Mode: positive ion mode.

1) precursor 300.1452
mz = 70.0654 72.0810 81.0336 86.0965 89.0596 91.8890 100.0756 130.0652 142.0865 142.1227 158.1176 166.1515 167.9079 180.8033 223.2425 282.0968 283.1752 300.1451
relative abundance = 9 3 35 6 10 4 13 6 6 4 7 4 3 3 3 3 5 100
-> Small ions: 158.1176 C8H16NO2+, 142.1227 C8H16NO+, 142.0865 C7H12NO2+, 100.0756 C5H10NO+, 89.0596 C4H9O2+, 86.0965 C5H12N+, 81.0336 C5H5O+, 72.0810 C4H10N+, 70.0654 C4H8N+. Commonly read as 89.0596 (polyethylene glycol unit), 86.0965 (leucine or isoleucine immonium), 70.0654 (proline immonium), though other structures fit. Candidate ion formulas, none certain: C14H22NO6+, score 0.09. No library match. It comes off at 110 s.

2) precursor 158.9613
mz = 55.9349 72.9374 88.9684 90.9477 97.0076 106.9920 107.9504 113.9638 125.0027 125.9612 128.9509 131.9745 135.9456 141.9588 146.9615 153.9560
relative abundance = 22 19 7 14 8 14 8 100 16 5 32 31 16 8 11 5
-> Likely inorganic or metal-containing ion. It comes off at 111 s.

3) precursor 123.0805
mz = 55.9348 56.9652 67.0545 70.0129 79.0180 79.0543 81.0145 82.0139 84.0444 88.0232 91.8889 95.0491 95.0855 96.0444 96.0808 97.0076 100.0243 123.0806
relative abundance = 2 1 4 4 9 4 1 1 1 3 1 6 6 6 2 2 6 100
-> C8H11O+; most likely C8H10O as [M+H]+. No structure assigned. It comes off at 114 s.

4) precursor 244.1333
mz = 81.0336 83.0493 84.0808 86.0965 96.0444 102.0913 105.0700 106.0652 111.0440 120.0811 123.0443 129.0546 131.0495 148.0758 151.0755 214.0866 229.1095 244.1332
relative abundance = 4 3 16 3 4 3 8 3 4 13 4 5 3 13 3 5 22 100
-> Best ion formula, uncertain: C15H18NO2+. It comes off at 115 s.
Peak assignments: 81.0336 = C5H5O+ | 83.0493 = C5H7O+ | 84.0808 = C5H10N+ | 86.0965 = C5H12N+ | 96.0444 = C5H6NO+ | 102.0913 = C5H12NO+ | 105.0700 = C8H9+ | 106.0652 = C7H8N+ | 111.0440 = C6H7O2+ | 120.0811 = C8H10N+ | 123.0443 = C7H7O2+ | 131.0495 = C9H7O+ | 148.0758 = C9H10NO+ loss of C6H8O | 151.0755 = C9H11O2+ loss of C6H7N | 214.0866 = C13H12NO2+ loss of C2H6 | 229.1095 = C14H15NO2+• | 244.1332 = C15H18NO2+ (precursor)

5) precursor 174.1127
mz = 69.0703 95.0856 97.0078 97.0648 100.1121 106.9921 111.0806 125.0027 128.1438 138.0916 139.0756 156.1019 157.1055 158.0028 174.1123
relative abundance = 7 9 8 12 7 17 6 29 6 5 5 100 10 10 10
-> C8H16NO3+; most likely C8H15NO3 as [M+H]+. No structure assigned. It comes off at 115 s.
Chance of each structure for C8H15NO3 [M+H]+: 8-amino-3-oxooctanoic acid, NCCCCCC(=O)CC(=O)O 10% | other 90%
Peak assignments: 69.0703 = C5H9+ | 95.0856 = C7H11+ loss of CH5NO3 | 97.0648 = C6H9O+ loss of C2H7NO2 | 100.1121 = C6H14N+ loss of C2H2O3 | 111.0806 = C7H11O+ loss of CH5NO2 | 138.0916 = C8H12NO+ loss of 2 H2O | 139.0756 = C8H11O2+ loss of H2O + NH3 | 156.1019 = C8H14NO2+ loss of H2O | 174.1123 = C8H16NO3+ (precursor)

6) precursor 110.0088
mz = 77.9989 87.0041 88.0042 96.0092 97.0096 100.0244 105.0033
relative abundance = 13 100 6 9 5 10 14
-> Likely magnesium adduct ion: MgC3H4NO2+. It comes off at 117 s.

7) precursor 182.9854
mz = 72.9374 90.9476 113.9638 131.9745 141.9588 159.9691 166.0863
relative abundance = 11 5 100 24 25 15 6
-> Likely inorganic or metal-containing ion. It comes off at 119 s.

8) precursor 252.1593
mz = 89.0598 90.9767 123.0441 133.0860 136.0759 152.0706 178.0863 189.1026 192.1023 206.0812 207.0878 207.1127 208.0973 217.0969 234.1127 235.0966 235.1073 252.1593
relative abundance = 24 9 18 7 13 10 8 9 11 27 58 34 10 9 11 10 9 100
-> Best ion formula, uncertain: C14H22NO3+. A better scan would help confirm this. It comes off at 121 s.

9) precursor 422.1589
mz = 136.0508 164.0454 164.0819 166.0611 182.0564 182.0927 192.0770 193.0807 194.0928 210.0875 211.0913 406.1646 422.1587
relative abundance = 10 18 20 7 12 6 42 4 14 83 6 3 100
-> [M+H]+ of C19H24ClN5O4; best candidate, uncertain: O=c1n(CCCN2CCN(c3ccc(O)c(Cl)c3)CC2)nc2n1C=CC(O)C2O. It comes off at 121 s.
Chance of each structure for C19H24ClN5O4 [M+H]+: O=c1n(CCCN2CCN(c3ccc(O)c(Cl)c3)CC2)nc2n1C=CC(O)C2O 63% | other 37%
Peak assignments: 136.0508 = C6H6N3O+ | 164.0454 = C7H6N3O2+ | 164.0819 = C8H10N3O+ | 166.0611 = C7H8N3O2+ | 182.0564 = C7H8N3O3+ | 182.0927 = C8H12N3O2+ | 192.0770 = C9H10N3O2+ | 194.0928 = C9H12N3O2+ | 210.0875 = C9H12N3O3+ | 422.1587 = C19H25ClN5O4+ (precursor)

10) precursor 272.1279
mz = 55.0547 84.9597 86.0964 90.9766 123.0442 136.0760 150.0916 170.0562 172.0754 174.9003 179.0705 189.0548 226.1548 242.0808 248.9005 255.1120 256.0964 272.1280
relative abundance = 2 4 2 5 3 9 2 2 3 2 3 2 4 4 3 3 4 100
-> C16H18NO3+; most likely C16H17NO3 as [M+H]+. No structure assigned. It comes off at 122 s.
Peak assignments: 55.0547 = C4H7+ | 86.0964 = C5H12N+ | 123.0442 = C7H7O2+ | 136.0760 = C8H10NO+ | 150.0916 = C9H12NO+ | 172.0754 = C11H10NO+ | 179.0705 = C10H11O3+ loss of C6H7N | 189.0548 = C11H9O3+ loss of C5H9N | 242.0808 = C14H12NO3+ loss of C2H6 | 256.0964 = C15H14NO3+ loss of CH4 | 272.1280 = C16H18NO3+ (precursor)

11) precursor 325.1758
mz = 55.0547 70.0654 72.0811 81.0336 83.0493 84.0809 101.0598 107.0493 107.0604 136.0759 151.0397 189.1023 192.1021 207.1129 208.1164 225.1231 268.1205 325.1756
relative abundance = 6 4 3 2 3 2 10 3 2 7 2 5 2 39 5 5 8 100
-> Best ion formula, uncertain: C16H25N2O5+. Another ion of the same compound would help confirm this. It comes off at 122 s.
Peak assignments: 55.0547 = C4H7+ | 70.0654 = C4H8N+ | 72.0811 = C4H10N+ | 81.0336 = C5H5O+ | 83.0493 = C5H7O+ | 84.0809 = C5H10N+ | 101.0598 = C5H9O2+ | 107.0493 = C7H7O+ | 107.0604 = C6H7N2+ | 136.0759 = C8H10NO+ | 151.0397 = C8H7O3+ | 189.1023 = C11H13N2O+ | 192.1021 = C11H14NO2+ | 207.1129 = C11H15N2O2+ | 225.1231 = C11H17N2O3+ | 325.1756 = C16H25N2O5+ (precursor)

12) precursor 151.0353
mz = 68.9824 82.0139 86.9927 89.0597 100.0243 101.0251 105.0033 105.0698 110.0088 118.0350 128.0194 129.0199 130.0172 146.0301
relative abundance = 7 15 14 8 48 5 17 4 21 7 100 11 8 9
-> Likely magnesium adduct ion: MgC5H7N2O2+. It comes off at 123 s.

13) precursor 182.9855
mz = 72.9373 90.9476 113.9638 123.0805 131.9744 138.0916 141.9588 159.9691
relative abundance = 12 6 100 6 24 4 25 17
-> Likely inorganic or metal-containing ion. It comes off at 130 s.

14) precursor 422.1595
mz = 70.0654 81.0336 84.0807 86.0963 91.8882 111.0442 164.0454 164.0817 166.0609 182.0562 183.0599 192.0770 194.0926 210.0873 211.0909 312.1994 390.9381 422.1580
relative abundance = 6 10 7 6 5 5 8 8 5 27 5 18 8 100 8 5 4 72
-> C19H25ClN5O4+; most likely C19H24ClN5O4 as [M+H]+. No structure assigned. It comes off at 132 s.
Chance of each structure for C19H24ClN5O4 [M+H]+: O=c1n(CCCN2CCN(c3ccc(O)c(Cl)c3)CC2)nc2n1C=CC(O)C2O 50% | other 50%
Peak assignments: 70.0654 = C4H8N+ | 81.0336 = C5H5O+ | 84.0807 = C5H10N+ | 86.0963 = C5H12N+ | 164.0454 = C7H6N3O2+ | 164.0817 = C8H10N3O+ | 166.0609 = C7H8N3O2+ | 182.0562 = C7H8N3O3+ | 192.0770 = C9H10N3O2+ | 194.0926 = C9H12N3O2+ | 210.0873 = C9H12N3O3+ | 422.1580 = C19H25ClN5O4+ (precursor)

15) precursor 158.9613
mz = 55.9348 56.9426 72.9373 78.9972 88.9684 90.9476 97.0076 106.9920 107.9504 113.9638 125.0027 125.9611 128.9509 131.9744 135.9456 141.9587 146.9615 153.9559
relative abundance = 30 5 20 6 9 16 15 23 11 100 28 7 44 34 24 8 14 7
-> Likely inorganic or metal-containing ion. It comes off at 134 s.

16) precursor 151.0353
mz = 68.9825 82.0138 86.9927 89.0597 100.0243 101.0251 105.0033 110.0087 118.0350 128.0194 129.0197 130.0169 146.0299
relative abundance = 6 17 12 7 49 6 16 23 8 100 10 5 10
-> Likely magnesium adduct ion: MgC5H7N2O2+. It comes off at 136 s.

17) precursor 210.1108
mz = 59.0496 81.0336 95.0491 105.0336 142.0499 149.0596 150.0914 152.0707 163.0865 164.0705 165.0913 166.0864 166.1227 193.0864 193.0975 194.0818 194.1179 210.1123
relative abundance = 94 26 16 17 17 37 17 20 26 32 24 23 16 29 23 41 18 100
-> Small ions: 166.1227 C10H16NO+, 152.0707 C8H10NO2+, 150.0914 C9H12NO+, 142.0499 C6H8NO3+, 95.0491 C6H7O+, 81.0336 C5H5O+, 59.0496 C3H7O+. No confident formula. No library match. It comes off at 136 s.

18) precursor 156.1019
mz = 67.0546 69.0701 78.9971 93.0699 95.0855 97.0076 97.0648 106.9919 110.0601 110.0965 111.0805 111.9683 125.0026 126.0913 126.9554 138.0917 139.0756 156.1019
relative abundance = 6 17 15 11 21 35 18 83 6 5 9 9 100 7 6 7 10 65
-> Composition C8H14NO2+; not identified further. Some main peaks are unassigned, so the spectrum may be mixed. It comes off at 136 s.

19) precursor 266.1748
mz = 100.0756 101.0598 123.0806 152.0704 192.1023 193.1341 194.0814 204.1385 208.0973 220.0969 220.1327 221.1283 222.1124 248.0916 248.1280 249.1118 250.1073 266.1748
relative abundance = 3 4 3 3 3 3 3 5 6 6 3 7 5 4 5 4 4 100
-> C15H24NO3+; most likely C15H23NO3 as [M+H]+. No structure assigned. It comes off at 149 s.
Peak assignments: 100.0756 = C5H10NO+ | 101.0598 = C5H9O2+ | 123.0806 = C8H11O+ | 152.0704 = C8H10NO2+ | 192.1023 = C11H14NO2+ loss of C4H10O | 194.0814 = C10H12NO3+ loss of C5H12 | 204.1385 = C13H18NO+ loss of C2H6O2 | 208.0973 = C11H14NO3+ loss of C4H10 | 220.1327 = C13H18NO2+ loss of C2H6O | 222.1124 = C12H16NO3+ loss of C3H8 | 266.1748 = C15H24NO3+ (precursor)

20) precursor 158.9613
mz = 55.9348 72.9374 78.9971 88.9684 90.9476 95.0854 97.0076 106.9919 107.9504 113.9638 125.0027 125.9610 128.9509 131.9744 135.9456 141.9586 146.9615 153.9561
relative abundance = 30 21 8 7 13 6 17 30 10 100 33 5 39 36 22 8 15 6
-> Likely inorganic or metal-containing ion. It comes off at 152 s.

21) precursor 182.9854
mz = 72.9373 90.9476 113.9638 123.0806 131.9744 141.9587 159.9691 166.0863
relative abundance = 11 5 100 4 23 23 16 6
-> Likely inorganic or metal-containing ion. It comes off at 155 s.

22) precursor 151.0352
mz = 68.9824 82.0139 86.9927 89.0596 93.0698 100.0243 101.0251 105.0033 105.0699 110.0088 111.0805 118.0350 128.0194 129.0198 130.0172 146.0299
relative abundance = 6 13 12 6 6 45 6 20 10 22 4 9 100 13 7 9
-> Likely magnesium adduct ion: MgC5H7N2O2+. It comes off at 159 s.

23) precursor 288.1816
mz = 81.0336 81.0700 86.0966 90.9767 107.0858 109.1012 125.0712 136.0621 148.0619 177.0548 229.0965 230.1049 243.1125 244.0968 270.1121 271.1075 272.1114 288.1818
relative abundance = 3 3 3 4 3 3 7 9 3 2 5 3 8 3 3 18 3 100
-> Best ion formula, uncertain: C14H26NO5+. A better scan would help confirm this. It comes off at 160 s.

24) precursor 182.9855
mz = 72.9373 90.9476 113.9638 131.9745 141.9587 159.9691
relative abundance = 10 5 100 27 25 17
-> Likely inorganic or metal-containing ion. It comes off at 167 s.

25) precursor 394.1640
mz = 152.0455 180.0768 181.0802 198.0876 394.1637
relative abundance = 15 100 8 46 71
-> Candidate ion formulas, none certain: C15H28N3O7S+, score 0.65. Assuming C15H28N3O7S+: main product ions: 198.0876 C8H12N3O3+, 180.0768 C8H10N3O2+, 152.0455 C6H6N3O2+. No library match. It comes off at 170 s.

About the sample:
Sample origin: Homo sapiens
MS platform: Q Exactive
Sample metadata: method: positive mode, Q Exactive; material: stool; clinical group: schizophrenia
Project: Schizophrenia and aging study
